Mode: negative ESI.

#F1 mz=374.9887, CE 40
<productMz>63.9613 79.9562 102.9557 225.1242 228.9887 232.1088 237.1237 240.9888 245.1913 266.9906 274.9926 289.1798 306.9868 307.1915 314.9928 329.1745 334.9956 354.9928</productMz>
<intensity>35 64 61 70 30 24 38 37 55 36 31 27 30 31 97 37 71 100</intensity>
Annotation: No confident match or formula. The spectrum may be mixed. RT = 6.5 min

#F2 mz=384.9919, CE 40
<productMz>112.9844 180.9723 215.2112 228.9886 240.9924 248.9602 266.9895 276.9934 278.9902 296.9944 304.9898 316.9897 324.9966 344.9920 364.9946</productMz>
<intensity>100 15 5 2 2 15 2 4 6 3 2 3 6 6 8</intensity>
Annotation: Reads as inorganic or metal-containing ion. Estimated probability 0.80. The spectrum may be mixed. RT = 6.5 min

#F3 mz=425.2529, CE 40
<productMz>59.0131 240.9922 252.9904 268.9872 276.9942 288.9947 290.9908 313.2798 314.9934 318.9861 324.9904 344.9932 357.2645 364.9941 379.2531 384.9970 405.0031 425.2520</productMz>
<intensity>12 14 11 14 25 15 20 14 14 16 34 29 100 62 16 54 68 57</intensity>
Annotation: Tentative composition C21H36F3O5-. Another ion of the same compound would help confirm this. Some main peaks are unassigned, so the spectrum may be mixed. The spectrum may be mixed. RT = 6.5 min

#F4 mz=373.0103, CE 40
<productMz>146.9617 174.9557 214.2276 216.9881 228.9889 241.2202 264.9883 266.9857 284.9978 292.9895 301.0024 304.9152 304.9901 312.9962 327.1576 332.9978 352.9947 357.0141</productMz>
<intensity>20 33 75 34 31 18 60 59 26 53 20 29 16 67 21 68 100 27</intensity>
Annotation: No confident match or formula. The spectrum may be mixed. RT = 6.5 min

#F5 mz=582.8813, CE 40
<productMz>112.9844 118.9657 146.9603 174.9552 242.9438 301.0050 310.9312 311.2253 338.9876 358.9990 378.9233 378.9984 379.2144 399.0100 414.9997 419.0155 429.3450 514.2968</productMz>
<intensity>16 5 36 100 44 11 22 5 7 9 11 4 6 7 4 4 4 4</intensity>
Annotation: Reads as inorganic or metal-containing ion. Estimated probability 0.80. The spectrum may be mixed. RT = 6.5 min

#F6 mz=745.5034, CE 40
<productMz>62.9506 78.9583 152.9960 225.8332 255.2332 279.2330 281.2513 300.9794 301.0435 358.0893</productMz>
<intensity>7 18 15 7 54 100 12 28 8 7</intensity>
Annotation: Composition C40H74O10P-; not identified further. This scan alone may not settle the call. RT = 6.5 min

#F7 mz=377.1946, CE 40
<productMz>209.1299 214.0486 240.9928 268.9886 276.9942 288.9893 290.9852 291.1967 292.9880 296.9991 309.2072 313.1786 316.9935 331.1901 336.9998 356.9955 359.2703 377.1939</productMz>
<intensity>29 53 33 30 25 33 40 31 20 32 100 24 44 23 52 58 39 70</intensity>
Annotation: Composition C19H30NaO6-; not identified further. Another ion of the same compound would help confirm this. The spectrum may be mixed. RT = 6.5 min

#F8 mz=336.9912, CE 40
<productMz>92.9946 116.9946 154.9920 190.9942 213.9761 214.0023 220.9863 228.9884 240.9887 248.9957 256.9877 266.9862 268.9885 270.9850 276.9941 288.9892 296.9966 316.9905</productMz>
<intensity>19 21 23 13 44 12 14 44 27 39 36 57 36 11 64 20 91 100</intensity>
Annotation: Reads as metal adduct ion. Estimated probability 0.64. The spectrum may be mixed. RT = 6.5 min

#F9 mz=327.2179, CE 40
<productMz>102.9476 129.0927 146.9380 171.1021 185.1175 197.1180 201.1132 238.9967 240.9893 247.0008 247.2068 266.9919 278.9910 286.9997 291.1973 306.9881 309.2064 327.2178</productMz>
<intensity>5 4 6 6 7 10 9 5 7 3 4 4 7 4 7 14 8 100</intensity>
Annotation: Not annotated. RT = 6.6 min

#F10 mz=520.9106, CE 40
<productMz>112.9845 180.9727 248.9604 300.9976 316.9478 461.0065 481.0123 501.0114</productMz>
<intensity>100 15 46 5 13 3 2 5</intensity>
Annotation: Reads as inorganic or metal-containing ion. Estimated probability 0.80. RT = 6.6 min

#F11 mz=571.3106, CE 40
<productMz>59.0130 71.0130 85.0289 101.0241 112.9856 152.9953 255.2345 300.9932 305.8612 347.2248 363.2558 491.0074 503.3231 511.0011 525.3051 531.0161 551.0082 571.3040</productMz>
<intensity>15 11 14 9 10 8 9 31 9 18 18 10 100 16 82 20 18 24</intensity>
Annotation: Tentative composition C27H48NaO11-. Another ion of the same compound would help confirm this. The spectrum may be mixed. RT = 6.6 min

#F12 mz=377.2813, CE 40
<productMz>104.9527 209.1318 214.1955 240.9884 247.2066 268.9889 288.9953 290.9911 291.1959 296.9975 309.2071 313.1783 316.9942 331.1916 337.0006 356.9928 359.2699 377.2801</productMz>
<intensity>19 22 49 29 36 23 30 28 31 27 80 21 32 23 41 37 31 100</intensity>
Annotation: No confident match or formula. The spectrum may be mixed. RT = 6.6 min

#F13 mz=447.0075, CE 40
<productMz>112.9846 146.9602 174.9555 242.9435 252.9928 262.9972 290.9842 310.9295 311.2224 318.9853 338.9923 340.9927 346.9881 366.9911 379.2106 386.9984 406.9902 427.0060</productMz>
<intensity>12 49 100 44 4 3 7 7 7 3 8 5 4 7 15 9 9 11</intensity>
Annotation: Reads as inorganic or metal-containing ion. Estimated probability 0.80. The spectrum may be mixed. RT = 6.6 min

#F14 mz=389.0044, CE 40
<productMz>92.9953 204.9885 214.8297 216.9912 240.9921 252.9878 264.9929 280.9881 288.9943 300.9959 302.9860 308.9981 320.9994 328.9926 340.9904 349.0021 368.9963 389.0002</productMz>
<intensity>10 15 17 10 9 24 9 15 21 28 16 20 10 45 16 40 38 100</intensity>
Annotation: Losses from the precursor: HF to 368.9963. The spectrum may be mixed. RT = 6.6 min

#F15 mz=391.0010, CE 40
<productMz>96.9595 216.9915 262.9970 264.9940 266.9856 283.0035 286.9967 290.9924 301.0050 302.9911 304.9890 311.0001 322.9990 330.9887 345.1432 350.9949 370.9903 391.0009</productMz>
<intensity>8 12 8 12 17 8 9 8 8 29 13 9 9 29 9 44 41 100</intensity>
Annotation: Reads as metal adduct ion. Estimated probability 0.57. RT = 6.6 min

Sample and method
Species: Triticum aestivum
Mass spectrometer: Thermo Q Exactive HF-X Orbitrap
Study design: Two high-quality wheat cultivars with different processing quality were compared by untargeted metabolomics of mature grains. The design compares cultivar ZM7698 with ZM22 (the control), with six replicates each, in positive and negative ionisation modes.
Method: negative polarity, C18
Strain: Zhoumai 22
Extract: 80% methanol
Material: grain
Sample: chromatography: Reversed phase; Thermo Hypersil GOLD C18 (100 x 2.1mm, 1.9um)
Project: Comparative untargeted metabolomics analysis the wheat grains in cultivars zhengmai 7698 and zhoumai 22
